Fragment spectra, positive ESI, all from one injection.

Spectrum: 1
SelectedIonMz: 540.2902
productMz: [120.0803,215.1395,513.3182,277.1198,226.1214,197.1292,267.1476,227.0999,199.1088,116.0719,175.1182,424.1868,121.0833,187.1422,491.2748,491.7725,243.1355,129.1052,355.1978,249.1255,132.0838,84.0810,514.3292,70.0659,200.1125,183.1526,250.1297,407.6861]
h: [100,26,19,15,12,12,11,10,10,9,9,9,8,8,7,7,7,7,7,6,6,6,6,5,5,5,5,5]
Fragments with one fitting formula: 120.0803 C8H10N+, 84.0810 C5H10N+. Eluted at 3.3 min.

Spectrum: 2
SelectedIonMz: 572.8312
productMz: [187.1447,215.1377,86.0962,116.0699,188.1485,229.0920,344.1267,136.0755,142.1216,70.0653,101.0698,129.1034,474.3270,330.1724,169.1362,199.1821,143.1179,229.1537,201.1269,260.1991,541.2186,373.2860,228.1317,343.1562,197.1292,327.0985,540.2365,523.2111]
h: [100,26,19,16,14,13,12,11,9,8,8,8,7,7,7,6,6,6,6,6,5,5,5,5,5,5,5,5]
Fragments with one fitting formula: 143.1179 C7H15N2O+, 136.0755 C8H10NO+, 86.0962 C5H12N+, 70.0653 C4H8N+. Eluted at 3.3 min.

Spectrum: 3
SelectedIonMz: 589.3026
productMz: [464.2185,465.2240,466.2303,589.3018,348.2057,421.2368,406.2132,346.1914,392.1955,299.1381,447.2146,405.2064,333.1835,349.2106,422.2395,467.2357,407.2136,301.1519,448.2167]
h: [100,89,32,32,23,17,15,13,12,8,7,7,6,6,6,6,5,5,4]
assignment: ["C26H30N3O5+",null,null,"precursor","C19H28N2O4+•","C27H33O4+","C24H28N3O3+","C22H24N3O+","C23H26N3O3+","C17H19N2O3+",null,"C26H29O4+",null,null,null,null,null,null,null]
C33H41N4O6+; most likely C33H40N4O6 as [M+H]+. No structure assigned. Class: Tetrapyrroles and derivatives. Confidence 0.87. Eluted at 4.6 min.
Structure candidates for C33H40N4O6 [M+H]+, most likely first: CC=C1C(=CC2=NC(=Cc3[nH]c(CC4NC(=O)C(CC)=C4C)c(C)c3CCC(=O)O)C(CCC(=O)O)=C2C)NC(=O)C1C (in silico), p=0.13; other, p=0.87

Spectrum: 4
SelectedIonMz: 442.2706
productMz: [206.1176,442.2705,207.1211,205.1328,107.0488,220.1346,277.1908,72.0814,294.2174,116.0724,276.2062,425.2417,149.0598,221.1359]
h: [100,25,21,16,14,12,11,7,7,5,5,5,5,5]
assignment: ["C12H16NO2+","precursor",null,"C12H17N2O+","C7H7O+",null,"C16H25N2O2+","C4H10N+","C16H28N3O2+",null,"C16H26N3O+",null,"C9H9O2+",null]
C25H36N3O4+; most likely C25H35N3O4 as [M+H]+. No structure assigned. Confidence 0.86. Eluted at 3.1 min.
Structure candidates for C25H35N3O4 [M+H]+, most likely first: NCCCCN(CCCNC(=O)CCc1ccc(O)cc1)C(=O)CCc1ccc(O)cc1 (in silico), p=0.11; O=C(CCc1ccc(O)cc1)NCCCCNCCCNC(=O)CCc1ccc(O)cc1 (in silico), p=0.05; other, p=0.84

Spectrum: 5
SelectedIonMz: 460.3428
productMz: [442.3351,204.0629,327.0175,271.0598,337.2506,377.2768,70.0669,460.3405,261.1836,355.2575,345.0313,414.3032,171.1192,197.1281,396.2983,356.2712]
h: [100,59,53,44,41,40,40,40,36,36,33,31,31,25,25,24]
Tentative composition C28H46NO4+. Much of the strong signal is not assigned to this ion. Eluted at 4.3 min.

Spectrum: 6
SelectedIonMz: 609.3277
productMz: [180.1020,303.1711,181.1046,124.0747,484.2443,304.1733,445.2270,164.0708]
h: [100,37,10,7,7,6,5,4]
assignment: ["C10H14NO2+","C17H23N2O3+",null,null,"C26H34N3O6+",null,"C31H29N2O+","C9H10NO2+"]
C33H45N4O7+; most likely C33H44N4O7 as [M+H]+. No structure assigned. Confidence 0.86. Eluted at 4.4 min.
Structure candidates for C33H44N4O7 [M+H]+, most likely first: CCC1=C(C)C(Cc2[nH]c(Cc3[nH]c(CC4NC(=O)C(C)=C4CCO)c(C)c3CCC(=O)O)c(CCC(=O)O)c2C)NC1=O, p=0.30; CC=C1C(=O)NC(Cc2[nH]c(Cc3[nH]c(=CC4NC(=O)C(C)C4CC)c(=CO)c3CCC(=O)O)c(CCC(=O)O)c2C)C1C, p=0.04; CCC1C(=O)NC(Cc2[nH]c(Cc3[nH]c(C=C4NC(=O)C(C)C4CC)c(C)c3CCC(=O)O)c(CCC(=O)O)c2C)C1=CO, p=0.04; other, p=0.62

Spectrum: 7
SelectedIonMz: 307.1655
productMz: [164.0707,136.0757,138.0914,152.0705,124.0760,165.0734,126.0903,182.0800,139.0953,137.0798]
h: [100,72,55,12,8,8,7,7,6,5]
assignment: ["C9H10NO2+","C8H10NO+","C8H12NO+","C8H10NO2+","C7H10NO+",null,null,null,null,null]
Ion formula C16H23N2O4+; adduct and structure open. A better scan would help confirm this. Confidence 0.97. Eluted at 3.4 min.

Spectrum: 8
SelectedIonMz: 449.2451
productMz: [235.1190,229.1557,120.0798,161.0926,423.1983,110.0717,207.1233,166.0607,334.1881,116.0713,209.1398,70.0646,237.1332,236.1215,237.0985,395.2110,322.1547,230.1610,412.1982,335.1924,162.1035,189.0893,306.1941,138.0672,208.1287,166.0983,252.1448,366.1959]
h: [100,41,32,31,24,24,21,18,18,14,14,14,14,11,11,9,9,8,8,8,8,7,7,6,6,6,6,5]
Probably not a sample metabolite as such: magnesium adduct ion, MgC17H37N4O8+. Confidence 0.81. Eluted at 3.5 min.

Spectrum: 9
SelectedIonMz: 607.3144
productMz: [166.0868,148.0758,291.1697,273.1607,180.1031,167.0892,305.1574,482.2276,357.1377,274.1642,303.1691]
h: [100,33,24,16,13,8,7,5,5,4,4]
assignment: ["C9H12NO2+","C9H10NO+","C16H23N2O3+","C16H21N2O2+",null,null,null,"C26H32N3O6+",null,null,null]
C33H43N4O7+; most likely C33H42N4O7 as [M+H]+. No structure assigned. Class: Tetrapyrroles and derivatives. Confidence 0.72. Eluted at 4.7 min.

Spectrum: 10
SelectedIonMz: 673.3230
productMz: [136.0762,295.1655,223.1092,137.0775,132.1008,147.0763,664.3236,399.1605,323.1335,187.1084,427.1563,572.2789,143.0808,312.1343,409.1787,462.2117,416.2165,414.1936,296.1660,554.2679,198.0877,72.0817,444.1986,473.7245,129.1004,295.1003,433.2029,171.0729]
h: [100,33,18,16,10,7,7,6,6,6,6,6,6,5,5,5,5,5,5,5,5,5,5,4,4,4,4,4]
Fragments with one fitting formula: 147.0763 C5H11N2O3+, 136.0762 C8H10NO+. Eluted at 3.0 min.

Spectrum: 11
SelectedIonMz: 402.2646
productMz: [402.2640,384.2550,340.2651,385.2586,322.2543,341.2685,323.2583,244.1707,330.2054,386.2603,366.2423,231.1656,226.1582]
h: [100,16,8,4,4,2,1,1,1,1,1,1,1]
Ion formula C24H36NO4+; adduct and structure open. Eluted at 3.4 min.

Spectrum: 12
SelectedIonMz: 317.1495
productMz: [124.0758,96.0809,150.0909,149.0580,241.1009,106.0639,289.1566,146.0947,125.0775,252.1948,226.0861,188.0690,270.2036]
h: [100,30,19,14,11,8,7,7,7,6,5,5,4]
Formula candidates: C17H21N2O4+, score 0.58. Top candidate: [M+H]+ of C17H20N2O4. Under C17H21N2O4+: peaks explained: 226.0861 C14H12NO2+, 150.0909 C9H12NO+, 124.0758 C7H10NO+, 96.0809 C6H10N+. Eluted at 3.4 min.

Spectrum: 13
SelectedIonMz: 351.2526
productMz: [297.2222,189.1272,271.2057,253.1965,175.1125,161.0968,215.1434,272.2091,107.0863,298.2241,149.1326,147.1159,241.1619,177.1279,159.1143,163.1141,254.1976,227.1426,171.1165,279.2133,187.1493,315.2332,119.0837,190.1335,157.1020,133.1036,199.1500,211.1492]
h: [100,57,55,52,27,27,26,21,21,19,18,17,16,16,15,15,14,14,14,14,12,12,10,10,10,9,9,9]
assignment: ["C21H29O+","C13H17O+","C19H27O+",null,"C12H15O+","C11H13O+",null,null,"C8H11+",null,"C11H17+","C11H15+",null,"C12H17O+",null,null,null,null,"C13H15+",null,null,null,null,null,"C12H13+",null,null,null]
[M+H]+ of C21H34O4; best candidate, uncertain: Pregnanetriolone, CC(O)C1(O)CCC2C3CCC4CC(O)CCC4(C)C3C(=O)CC21C. Confidence 0.51. Eluted at 4.8 min.
Structure candidates for C21H34O4 [M+H]+, most likely first: Pregnanetriolone, CC(O)C1(O)CCC2C3CCC4CC(O)CCC4(C)C3C(=O)CC21C, p=0.51; CC(O)C1C(O)CC2C3CCC4CC(O)CCC4(C)C3C(=O)CC21C, p=0.11; CC(O)C1CCC2C3CCC4CC(O)CC(O)C4(C)C3C(=O)CC12C, p=0.04; other, p=0.34

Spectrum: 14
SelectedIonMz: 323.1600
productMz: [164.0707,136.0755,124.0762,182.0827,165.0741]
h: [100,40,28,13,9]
assignment: ["C9H10NO2+","C8H10NO+","C7H10NO+",null,null]
Tentative composition C16H23N2O5+. Confidence 0.51. Eluted at 3.1 min.

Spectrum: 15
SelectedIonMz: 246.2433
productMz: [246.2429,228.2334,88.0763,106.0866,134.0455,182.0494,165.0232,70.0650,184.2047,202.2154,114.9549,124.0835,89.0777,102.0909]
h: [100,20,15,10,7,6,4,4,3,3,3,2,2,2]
Ion formula C14H32NO2+; adduct and structure open. A better scan would help confirm this. Eluted at 4.5 min.

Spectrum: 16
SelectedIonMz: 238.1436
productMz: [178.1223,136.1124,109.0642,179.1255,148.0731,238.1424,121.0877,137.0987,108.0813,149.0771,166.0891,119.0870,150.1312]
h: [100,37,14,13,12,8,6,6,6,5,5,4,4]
assignment: ["C11H16NO+","C9H14N+","C7H9O+",null,null,"precursor",null,null,"C7H10N+",null,null,null,null]
C13H20NO3+; most likely C13H19NO3 as [M+H]+. No structure assigned. Confidence 0.85. Eluted at 4.9 min.

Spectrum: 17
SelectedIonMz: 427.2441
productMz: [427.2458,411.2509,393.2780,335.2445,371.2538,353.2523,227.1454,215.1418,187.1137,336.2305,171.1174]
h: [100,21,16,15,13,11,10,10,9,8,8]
Tentative composition C24H36NaO5+. A better scan would help confirm this. Eluted at 5.0 min.

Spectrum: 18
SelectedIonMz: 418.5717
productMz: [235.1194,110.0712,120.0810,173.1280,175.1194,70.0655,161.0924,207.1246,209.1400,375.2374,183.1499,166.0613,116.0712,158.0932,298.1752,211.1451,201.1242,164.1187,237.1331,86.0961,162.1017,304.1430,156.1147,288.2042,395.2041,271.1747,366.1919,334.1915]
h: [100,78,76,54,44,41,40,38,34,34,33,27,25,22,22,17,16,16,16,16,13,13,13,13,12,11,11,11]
Fragments with one fitting formula: 161.0924 C6H13N2O3+, 120.0810 C8H10N+, 116.0712 C5H10NO2+, 110.0712 C5H8N3+, 86.0961 C5H12N+, 70.0655 C4H8N+. Eluted at 3.4 min.

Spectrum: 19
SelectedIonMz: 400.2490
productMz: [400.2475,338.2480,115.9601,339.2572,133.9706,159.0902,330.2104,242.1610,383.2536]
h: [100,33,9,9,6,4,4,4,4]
Tentative composition C24H34NO4+. A better scan would help confirm this. Eluted at 3.4 min.

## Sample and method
Species: Acinonyx jubatus
Acquired on: maXis
Study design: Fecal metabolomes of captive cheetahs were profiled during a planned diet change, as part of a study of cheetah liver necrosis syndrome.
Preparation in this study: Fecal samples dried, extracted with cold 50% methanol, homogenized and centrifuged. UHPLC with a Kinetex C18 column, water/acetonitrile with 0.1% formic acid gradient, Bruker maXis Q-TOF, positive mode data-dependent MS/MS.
Sample metadata: method: C18 UHPLC, maXis Q-TOF, positive mode; extract: 50% methanol; material: feces; treatment: diet transition phase 2
Dataset: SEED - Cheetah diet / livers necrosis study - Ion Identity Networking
